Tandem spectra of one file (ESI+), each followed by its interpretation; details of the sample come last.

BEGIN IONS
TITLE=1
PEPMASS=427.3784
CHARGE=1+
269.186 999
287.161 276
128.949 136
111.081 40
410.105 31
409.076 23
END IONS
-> Ion formula C26H51O4+; adduct and structure open. A better scan would help confirm this. Some main peaks are unassigned, so the spectrum may be mixed. RT = 1.3 min

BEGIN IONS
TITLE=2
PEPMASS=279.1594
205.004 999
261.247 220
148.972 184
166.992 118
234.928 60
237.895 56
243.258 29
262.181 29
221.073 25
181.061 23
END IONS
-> Best ion formula, uncertain: C16H23O4+. A better scan would help confirm this. Some main peaks are unassigned, so the spectrum may be mixed. RT = 1.3 min

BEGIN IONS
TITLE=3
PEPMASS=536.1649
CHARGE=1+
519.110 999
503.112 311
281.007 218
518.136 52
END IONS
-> Reads as siloxane background ion. A better scan would help confirm this. Confidence 0.93. RT = 1.4 min

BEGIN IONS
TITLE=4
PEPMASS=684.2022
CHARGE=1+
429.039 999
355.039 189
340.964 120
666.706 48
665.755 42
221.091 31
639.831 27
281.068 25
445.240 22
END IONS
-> Reads as siloxane background ion. A better scan would help confirm this. Confidence 0.93. RT = 1.5 min

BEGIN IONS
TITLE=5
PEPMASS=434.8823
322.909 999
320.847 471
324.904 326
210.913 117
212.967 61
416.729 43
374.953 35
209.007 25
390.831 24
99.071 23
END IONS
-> Reads as inorganic or metal-containing ion. Confidence 0.65. RT = 1.5 min

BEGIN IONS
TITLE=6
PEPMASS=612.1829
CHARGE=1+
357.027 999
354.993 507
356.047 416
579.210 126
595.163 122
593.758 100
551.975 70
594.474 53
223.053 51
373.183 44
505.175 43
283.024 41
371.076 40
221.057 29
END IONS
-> Reads as siloxane background ion. A better scan would help confirm this. Confidence 0.93. RT = 1.6 min

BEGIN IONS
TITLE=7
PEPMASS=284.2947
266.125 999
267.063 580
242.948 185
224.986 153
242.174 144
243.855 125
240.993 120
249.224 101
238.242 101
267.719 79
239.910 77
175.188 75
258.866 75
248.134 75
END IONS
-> Best ion formula, uncertain: C18H38NO+. Some main peaks are unassigned, so the spectrum may be mixed. RT = 1.6 min

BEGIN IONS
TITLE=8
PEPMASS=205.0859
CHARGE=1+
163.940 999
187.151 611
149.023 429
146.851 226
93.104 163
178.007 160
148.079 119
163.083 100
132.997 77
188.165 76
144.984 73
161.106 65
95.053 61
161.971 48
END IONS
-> Reads as inorganic or metal-containing ion. A better scan would help confirm this. Confidence 0.65. RT = 1.7 min

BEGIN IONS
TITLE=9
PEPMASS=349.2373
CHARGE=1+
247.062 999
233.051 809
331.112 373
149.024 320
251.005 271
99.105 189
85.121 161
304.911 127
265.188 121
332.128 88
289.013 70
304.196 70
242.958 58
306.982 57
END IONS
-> Best ion formula, uncertain: C21H33O4+. Some main peaks are unassigned, so the spectrum may be mixed. RT = 1.8 min

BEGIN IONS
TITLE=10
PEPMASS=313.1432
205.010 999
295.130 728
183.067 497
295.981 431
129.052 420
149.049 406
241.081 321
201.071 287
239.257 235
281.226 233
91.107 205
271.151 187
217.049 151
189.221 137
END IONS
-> Best ion formula, uncertain: C19H21O4+. A better scan would help confirm this. Some main peaks are unassigned, so the spectrum may be mixed. RT = 1.9 min

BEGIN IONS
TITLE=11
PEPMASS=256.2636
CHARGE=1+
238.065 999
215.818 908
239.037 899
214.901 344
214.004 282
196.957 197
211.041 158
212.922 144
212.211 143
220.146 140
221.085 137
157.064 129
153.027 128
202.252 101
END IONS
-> Best ion formula, uncertain: C16H34NO+. Some main peaks are unassigned, so the spectrum may be mixed. RT = 2.0 min

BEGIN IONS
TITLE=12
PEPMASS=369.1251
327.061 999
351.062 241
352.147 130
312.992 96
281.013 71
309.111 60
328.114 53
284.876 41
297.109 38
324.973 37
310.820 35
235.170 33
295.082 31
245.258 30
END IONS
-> Best ion formula, uncertain: C21H22O4P+. A better scan would help confirm this. Some main peaks are unassigned, so the spectrum may be mixed. RT = 2.1 min

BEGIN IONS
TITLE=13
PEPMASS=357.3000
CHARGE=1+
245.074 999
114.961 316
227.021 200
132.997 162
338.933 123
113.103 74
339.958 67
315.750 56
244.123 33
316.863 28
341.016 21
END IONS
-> Best ion formula, uncertain: C21H41O4+. A better scan would help confirm this. Some main peaks are unassigned, so the spectrum may be mixed. RT = 2.2 min

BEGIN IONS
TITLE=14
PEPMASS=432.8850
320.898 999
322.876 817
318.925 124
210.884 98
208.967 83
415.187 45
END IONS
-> Reads as inorganic or metal-containing ion. A better scan would help confirm this. Confidence 0.70. RT = 2.3 min

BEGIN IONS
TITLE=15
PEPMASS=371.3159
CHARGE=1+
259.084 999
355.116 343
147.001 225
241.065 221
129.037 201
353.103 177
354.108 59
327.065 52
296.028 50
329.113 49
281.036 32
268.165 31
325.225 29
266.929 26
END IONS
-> Ion formula C22H43O4+; adduct and structure open. A better scan would help confirm this. Some main peaks are unassigned, so the spectrum may be mixed. RT = 2.4 min

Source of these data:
Species: Homo sapiens
Instrument: LTQ Orbitrap Velos
This injection: material: cultured lung cells, lipid extract; treatment: mock infection; extract: MPLEx chloroform/methanol, organic phase (lipids); time: 36 h; strain: Calu-3; method: lipidomics LC-MS/MS, positive mode, C18 column, LTQ Orbitrap Velos
Dataset: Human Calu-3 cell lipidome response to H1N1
Keywords: omics, lipidomics, H7N9
MassIVE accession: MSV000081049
